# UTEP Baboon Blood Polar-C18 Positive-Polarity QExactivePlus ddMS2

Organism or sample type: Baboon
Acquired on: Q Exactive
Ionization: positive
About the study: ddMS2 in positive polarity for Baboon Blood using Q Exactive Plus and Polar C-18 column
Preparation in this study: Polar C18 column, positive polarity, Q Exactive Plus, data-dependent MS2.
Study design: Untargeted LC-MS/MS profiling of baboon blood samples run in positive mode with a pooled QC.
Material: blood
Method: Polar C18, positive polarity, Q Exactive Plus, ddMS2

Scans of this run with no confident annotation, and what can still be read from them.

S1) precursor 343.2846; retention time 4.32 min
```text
[57.0702,78] (C4H9+)
[69.0701,52] (C5H9+)
[71.0857,73] (C5H11+)
[81.0699,59] (C6H9+)
[83.0857,63] (C6H11+)
[85.1011,46] (C6H13+)
[95.0856,68] (C7H11+)
[97.1012,51] (C7H13+)
[111.0805,51] (C7H11O+)
[121.1014,47] (C9H13+)
[135.1170,60] (C10H15+)
[139.0755,80] (C8H11O2+)
[149.1325,46] (C11H17+)
[227.0590,48]
[245.0695,100]
[247.2421,67] (C18H31+ (C2H8O4 lost))
[265.2524,98] (C18H33O+ (C2H6O3 lost))
[298.2376,86]
```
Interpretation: The ion is C20H39O4+.

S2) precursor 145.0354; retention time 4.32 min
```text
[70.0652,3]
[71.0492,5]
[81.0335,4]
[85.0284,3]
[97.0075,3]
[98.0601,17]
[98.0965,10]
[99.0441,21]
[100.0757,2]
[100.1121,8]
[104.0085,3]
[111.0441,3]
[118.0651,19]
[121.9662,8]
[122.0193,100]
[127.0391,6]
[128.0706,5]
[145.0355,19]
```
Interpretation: Small ions: 99.0441 C5H7O2+. No confident formula. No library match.

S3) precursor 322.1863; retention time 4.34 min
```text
[57.0338,5] (C3H5O+)
[83.0855,4] (C6H11+)
[97.1012,16] (C7H13+)
[107.0856,4] (C8H11+)
[117.0546,44] (C5H9O3+)
[125.0962,31] (C8H13O+)
[126.0995,2]
[135.0805,3]
[153.0910,3]
[171.1016,8] (C9H15O3+)
[189.1122,35] (C9H17O4+)
[190.1158,3]
[227.1278,54] (C12H19O4+ (C2H9NO3 lost))
[228.1313,7]
[245.1384,16] (C12H21O5+ (C2H7NO2 lost))
[259.0628,3]
[287.1490,100] (C14H23O6+ (H2O + NH3 lost))
[288.1525,15]
```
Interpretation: Ion formula probably C14H28NO7+.

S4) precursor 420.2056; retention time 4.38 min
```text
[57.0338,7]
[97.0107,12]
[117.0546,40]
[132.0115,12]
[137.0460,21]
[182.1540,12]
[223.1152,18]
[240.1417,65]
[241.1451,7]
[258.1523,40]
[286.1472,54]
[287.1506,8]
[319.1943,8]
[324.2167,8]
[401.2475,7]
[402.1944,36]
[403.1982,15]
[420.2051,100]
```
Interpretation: Losses from the precursor: H2O to 402.1944, C6H10O5 to 258.1523, C6H12O6 to 240.1417. Small ions: 137.0460 C5H5N4O+, 117.0546 C5H9O3+, 57.0338 C3H5O+. Tentative formulas, best first: C19H34NO7S+ 0.39. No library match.

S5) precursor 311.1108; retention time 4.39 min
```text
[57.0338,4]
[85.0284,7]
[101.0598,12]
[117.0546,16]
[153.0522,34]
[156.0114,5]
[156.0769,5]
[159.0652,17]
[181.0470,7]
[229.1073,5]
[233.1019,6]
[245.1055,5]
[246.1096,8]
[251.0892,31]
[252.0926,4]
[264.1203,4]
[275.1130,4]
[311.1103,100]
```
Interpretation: Losses from the precursor: C2H4O2 to 251.0892. Small ions: 159.0652 C7H11O4+, 156.0769 C6H10N3O2+, 117.0546 C5H9O3+, 101.0598 C5H9O2+, 85.0284 C4H5O2+, 57.0338 C3H5O+. No confident formula. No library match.

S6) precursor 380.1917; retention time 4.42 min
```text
[57.0338,8] (C3H5O+)
[61.0399,19]
[67.0545,7] (C5H7+)
[69.0699,31] (C5H9+)
[81.0698,32] (C6H9+)
[83.0853,15] (C6H11+)
[89.0597,7] (C4H9O2+)
[93.0697,8] (C7H9+)
[95.0857,44] (C7H11+)
[97.1011,20] (C7H13+)
[109.1014,20] (C8H13+)
[117.0545,19] (C5H9O3+)
[121.1012,17] (C9H13+)
[143.0704,6] (C7H11O3+)
[159.0653,100] (C7H11O4+)
[181.0862,7] (C10H13O3+)
[259.1178,21] (C12H19O6+)
[265.2532,12]
```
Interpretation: Ion formula probably C16H30NO9+.

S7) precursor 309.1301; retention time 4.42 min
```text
[57.0338,2] (C3H5O+)
[57.0701,1] (C4H9+)
[59.0494,2] (C3H7O+)
[81.0699,1] (C6H9+)
[85.0649,1] (C5H9O+)
[95.0858,1] (C7H11+)
[101.0599,2] (C5H9O2+)
[109.0649,1] (C7H9O+)
[117.0546,8] (C5H9O3+)
[159.0652,6] (C7H11O4+)
[230.0640,1]
[233.1021,3] (C10H17O6+ (C4H5Na lost))
[245.1059,2]
[263.1170,1]
[273.1841,1]
[275.1126,2]
[291.1954,4]
[309.1310,100] (C14H22NaO6+ (precursor))
```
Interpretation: Ion formula probably C14H22NaO6+. This spectrum alone may not be enough to confirm it.

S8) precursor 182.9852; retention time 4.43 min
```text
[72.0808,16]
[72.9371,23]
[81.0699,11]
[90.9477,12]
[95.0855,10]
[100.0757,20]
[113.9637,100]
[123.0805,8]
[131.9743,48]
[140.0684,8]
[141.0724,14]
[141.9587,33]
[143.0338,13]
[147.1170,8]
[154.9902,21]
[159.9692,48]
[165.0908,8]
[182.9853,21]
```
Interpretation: Probably not a sample metabolite as such: iron adduct ion, FeC5H7N2O2+. This scan alone may not settle the call.

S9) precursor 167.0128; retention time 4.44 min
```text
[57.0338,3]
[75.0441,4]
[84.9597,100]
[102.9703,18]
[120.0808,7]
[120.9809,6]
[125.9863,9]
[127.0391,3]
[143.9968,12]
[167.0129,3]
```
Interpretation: Reads as inorganic or metal-containing ion.

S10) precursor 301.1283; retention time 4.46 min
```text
[69.0701,20] (C5H9+)
[79.0543,7] (C6H7+)
[85.0285,47] (C4H5O2+)
[97.0649,17] (C6H9O+)
[111.0804,6] (C7H11O+)
[115.0755,6] (C6H11O2+)
[117.0548,6] (C5H9O3+)
[125.0598,24] (C7H9O2+)
[143.0704,100] (C7H11O3+)
[144.0734,7]
[159.0654,10] (C7H11O4+)
[161.0809,47] (C7H13O4+)
[193.0864,6] (C11H13O3+)
[199.0970,6] (C10H15O4+)
[241.1069,7] (C12H17O5+ (C2H4O2 lost))
[243.1592,8]
[259.1177,15] (C12H19O6+ (C2H2O lost))
[301.1290,29] (C14H21O7+ (precursor))
```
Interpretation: Ion formula probably C14H21O7+.
Ranked candidates for C14H20O7 [M+H]+: O=C(OCC1CO1)C1CCC(C(=O)OCC2CO2)C(O)C1: 0.15; O=C(OCC1CO1)C1CCC(O)CC1C(=O)OCC1CO1: 0.05; not listed: 0.80

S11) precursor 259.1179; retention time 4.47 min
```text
[69.0700,38] (C5H9+)
[73.0648,5] (C4H9O+)
[79.0543,7] (C6H7+)
[97.0649,19] (C6H9O+)
[115.0754,9] (C6H11O2+)
[117.0548,2]
[125.0598,32] (C7H9O2+)
[126.0631,2]
[143.0704,100] (C7H11O3+)
[144.0737,6]
[161.0809,23] (C7H13O4+ (C5H6O2 lost))
[199.0967,7] (C10H15O4+ (C2H4O2 lost))
[259.1179,52] (C12H19O6+ (precursor))
```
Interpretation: C12H19O6+; most likely C12H18O6 as [M+H]+. No structure assigned.

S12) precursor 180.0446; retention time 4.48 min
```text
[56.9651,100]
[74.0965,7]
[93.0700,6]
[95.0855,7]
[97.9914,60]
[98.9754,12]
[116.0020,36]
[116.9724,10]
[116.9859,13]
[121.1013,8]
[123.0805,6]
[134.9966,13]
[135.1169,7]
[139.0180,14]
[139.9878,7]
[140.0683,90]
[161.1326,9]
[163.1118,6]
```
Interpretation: No confident formula. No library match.

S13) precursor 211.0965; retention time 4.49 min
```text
[81.0699,2]
[95.0855,2]
[105.0700,2]
[135.0805,2]
[147.1169,2]
[151.0754,76] (C9H11O2+ (C2H4O2 lost))
[152.0789,7]
[165.0911,84] (C10H13O2+ (CH2O2 lost))
[166.0945,8]
[193.0861,100] (C11H13O3+ (H2O lost))
[194.0895,12]
[211.0957,9] (C11H15O4+ (precursor))
```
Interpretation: Tentatively 3-(3,5-dimethoxyphenyl)propanoic acid, COc1cc(CCC(=O)O)cc(OC)c1 or a related isomer (C11H14O4, [M+H]+).
Ranked candidates for C11H14O4 [M+H]+: 3-(3,5-dimethoxyphenyl)propanoic acid, COc1cc(CCC(=O)O)cc(OC)c1: 0.38; not listed: 0.62

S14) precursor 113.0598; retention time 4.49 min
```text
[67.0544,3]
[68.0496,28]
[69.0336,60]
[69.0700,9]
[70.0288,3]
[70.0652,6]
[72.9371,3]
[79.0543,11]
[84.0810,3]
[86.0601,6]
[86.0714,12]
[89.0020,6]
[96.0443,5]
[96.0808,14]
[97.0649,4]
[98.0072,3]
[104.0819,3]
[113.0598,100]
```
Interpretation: Losses from the precursor: CO2 to 69.0700. Small ions: 97.0649 C6H9O+, 79.0543 C6H7+, 69.0700 C5H9+, 69.0336 C4H5O+, 68.0496 C4H6N+, 67.0544 C5H7+. No confident formula. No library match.

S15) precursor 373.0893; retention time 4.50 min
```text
[57.0338,2] (C3H5O+)
[67.0544,2] (C5H7+)
[81.0698,5] (C6H9+)
[85.0283,5] (C4H5O2+)
[95.0855,6] (C7H11+)
[97.1010,2] (C7H13+)
[99.0440,6] (C5H7O2+)
[107.0856,2] (C8H11+)
[109.1012,2] (C8H13+)
[117.0545,9] (C5H9O3+)
[123.0802,2] (C8H11O+)
[133.1013,2] (C10H13+)
[135.1167,2] (C10H15+)
[159.0654,15] (C7H11O4+)
[289.0591,2]
[312.1130,6]
[313.1281,2]
[373.0897,100] (C17H18NaO8+ (precursor))
```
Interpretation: Ion formula probably C17H18NaO8+.
